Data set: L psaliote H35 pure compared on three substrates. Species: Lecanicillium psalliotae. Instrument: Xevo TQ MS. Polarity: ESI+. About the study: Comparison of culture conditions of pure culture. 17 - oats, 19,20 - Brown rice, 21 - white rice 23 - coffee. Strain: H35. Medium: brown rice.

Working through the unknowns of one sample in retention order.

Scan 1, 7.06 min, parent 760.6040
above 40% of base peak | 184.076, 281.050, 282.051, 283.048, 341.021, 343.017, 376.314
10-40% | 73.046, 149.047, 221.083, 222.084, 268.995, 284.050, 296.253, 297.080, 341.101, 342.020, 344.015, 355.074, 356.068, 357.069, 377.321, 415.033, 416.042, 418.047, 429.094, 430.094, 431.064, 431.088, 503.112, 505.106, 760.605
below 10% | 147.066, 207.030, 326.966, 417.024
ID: Reads as siloxane background ion. This scan alone may not settle the call. Estimated probability 0.93.

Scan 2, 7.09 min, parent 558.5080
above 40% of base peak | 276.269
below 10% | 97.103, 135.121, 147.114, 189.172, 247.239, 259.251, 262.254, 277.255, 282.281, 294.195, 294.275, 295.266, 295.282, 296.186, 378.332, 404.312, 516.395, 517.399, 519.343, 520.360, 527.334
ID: Tentative formulas, best first: C33H68NO5+ (score 0.13, explains 35%).

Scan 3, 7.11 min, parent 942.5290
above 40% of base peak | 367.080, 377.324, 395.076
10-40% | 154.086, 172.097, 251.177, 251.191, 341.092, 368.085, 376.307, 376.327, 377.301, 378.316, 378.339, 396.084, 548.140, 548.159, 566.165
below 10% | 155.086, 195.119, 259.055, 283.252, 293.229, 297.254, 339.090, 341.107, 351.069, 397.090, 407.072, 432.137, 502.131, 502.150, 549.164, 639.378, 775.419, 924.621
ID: By mass alone: 155.086 C12H11+.

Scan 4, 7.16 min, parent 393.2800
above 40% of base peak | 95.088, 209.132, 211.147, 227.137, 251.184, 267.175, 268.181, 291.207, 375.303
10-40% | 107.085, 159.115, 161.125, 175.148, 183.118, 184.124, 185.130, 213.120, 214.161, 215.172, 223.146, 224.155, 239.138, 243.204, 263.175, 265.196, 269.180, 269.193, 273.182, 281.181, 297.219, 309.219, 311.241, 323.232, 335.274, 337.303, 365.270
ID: Ion formula probably C27H37O2+.

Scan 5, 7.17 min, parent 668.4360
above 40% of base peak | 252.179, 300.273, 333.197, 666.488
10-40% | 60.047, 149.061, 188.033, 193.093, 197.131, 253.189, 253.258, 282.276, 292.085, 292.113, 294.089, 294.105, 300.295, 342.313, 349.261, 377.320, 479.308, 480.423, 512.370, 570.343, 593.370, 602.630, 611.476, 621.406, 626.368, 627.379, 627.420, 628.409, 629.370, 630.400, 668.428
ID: Ion formula probably C32H58N7O8+. The call may need more than this one scan. Estimated probability 0.70.
Peaks:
  149.061 = C9H9O2+
  193.093 = C5H13N4O4+
  252.179 = C7H22N7O3+
  253.189 = C9H25N4O4+
  292.085 = C17H12N2O3+•
  292.113 = C22H14N+
  294.089 = C16H12N3O3+
  294.105 = C8H16N5O7+
  333.197 = C22H25N2O+
  342.313 = C19H40N3O2+
  349.261 = C19H33N4O2+
  479.308 = C21H43N4O8+ loss of C11H15N3
  512.370 = C27H50N3O6+ loss of C5H8N4O2
  570.343 = C29H44N7O5+ loss of C3H14O3
  627.420 = C31H57N5O8+•
  668.428 = C32H58N7O8+ (precursor)

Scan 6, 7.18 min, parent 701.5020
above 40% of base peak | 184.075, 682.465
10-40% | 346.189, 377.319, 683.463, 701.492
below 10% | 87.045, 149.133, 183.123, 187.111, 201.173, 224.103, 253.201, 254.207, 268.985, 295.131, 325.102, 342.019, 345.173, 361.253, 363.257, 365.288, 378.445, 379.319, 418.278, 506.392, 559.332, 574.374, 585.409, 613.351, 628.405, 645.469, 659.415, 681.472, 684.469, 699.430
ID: By mass alone: 149.133 C11H17+, 87.045 C4H7O2+.

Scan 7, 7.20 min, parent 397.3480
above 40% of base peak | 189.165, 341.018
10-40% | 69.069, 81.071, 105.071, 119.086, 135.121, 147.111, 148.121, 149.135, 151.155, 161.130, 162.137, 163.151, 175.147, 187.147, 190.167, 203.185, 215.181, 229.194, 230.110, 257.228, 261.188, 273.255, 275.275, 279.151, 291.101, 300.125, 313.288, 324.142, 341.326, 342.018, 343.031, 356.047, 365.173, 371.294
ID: The ion is C28H45O+. This scan alone may not settle the call.

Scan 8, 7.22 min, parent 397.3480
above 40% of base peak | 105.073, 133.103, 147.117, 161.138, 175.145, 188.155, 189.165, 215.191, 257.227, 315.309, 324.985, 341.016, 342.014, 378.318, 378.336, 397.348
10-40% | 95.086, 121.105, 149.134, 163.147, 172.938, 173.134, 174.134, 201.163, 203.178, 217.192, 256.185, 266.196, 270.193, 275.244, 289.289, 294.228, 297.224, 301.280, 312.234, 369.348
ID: The ion is C28H45O+.

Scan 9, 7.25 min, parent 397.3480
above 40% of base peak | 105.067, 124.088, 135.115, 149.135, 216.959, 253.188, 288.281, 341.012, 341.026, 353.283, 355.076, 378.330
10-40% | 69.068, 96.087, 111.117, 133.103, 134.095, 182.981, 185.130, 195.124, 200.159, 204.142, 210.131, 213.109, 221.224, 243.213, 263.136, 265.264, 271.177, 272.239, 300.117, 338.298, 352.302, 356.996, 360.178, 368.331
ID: Ion formula probably C28H45O+.

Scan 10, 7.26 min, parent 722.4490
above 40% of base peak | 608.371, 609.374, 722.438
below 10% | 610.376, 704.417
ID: Ion formula probably C38H61N5NaO7+. This scan alone may not settle the call. Estimated probability 0.71.

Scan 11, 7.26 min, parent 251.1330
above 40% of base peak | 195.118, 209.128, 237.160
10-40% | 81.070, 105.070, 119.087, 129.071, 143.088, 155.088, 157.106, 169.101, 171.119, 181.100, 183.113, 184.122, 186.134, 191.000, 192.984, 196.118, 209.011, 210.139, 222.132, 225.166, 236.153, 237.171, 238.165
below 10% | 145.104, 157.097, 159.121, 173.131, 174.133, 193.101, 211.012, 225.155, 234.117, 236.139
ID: By mass alone: 129.071 C10H9+, 81.070 C6H9+.

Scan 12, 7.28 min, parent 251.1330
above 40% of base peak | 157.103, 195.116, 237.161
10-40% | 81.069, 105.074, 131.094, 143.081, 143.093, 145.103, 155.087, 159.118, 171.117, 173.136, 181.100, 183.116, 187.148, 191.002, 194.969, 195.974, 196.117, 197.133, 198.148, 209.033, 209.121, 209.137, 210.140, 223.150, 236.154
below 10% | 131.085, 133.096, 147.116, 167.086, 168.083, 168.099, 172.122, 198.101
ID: Mass differences fit C6H10O4 to 105.074. By mass alone: 159.118 C12H15+.

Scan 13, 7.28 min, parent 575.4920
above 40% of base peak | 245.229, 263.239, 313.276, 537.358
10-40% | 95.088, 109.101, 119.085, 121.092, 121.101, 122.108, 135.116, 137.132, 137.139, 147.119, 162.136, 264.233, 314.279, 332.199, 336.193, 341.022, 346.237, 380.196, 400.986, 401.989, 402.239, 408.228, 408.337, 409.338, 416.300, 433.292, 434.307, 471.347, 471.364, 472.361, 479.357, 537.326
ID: By mass alone: 135.116 C10H15+, 121.101 C9H13+.

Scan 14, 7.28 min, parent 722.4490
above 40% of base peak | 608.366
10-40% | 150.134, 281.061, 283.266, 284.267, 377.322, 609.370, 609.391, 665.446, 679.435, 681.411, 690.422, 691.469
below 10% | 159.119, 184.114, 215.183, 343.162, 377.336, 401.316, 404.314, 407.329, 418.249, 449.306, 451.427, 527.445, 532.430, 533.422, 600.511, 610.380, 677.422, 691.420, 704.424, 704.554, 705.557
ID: Ion formula probably C38H61N5NaO7+. This scan alone may not settle the call. Estimated probability 0.71.
Peaks:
  343.162 = C14H23N4O6+
  377.322 = C28H41+
  449.306 = C30H41O3+
  608.366 = C33H51N3NaO6+ loss of C5H10N2O
  681.411 = C35H56N5NaO7+•
  690.422 = C37H57N5NaO6+ loss of CH4O

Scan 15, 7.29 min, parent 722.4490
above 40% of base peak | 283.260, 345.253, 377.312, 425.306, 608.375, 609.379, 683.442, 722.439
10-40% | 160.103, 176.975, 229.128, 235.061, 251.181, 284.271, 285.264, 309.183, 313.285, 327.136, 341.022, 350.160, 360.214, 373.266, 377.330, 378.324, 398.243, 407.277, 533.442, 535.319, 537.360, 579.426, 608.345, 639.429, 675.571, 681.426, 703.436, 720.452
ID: Ion formula probably C38H61N5NaO7+. This scan alone may not settle the call. Estimated probability 0.71.
Peaks:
  229.128 = C7H18N4NaO3+
  251.181 = C19H23+
  313.285 = C18H37N2O2+
  360.214 = C16H30N3O6+
  373.266 = C26H33N2+
  377.312 = C18H41N4O4+
  425.306 = C28H41O3+
  681.426 = C38H57N4O7+ loss of H4NNa
  683.442 = C38H59N4O7+ loss of H2NNa

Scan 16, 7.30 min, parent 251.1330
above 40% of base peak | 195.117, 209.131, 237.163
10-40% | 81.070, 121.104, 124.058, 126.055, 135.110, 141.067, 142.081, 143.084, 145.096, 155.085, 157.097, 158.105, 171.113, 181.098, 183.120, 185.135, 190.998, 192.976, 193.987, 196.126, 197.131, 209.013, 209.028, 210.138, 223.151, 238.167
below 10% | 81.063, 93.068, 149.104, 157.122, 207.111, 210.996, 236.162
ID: By mass alone: 81.070 C6H9+.
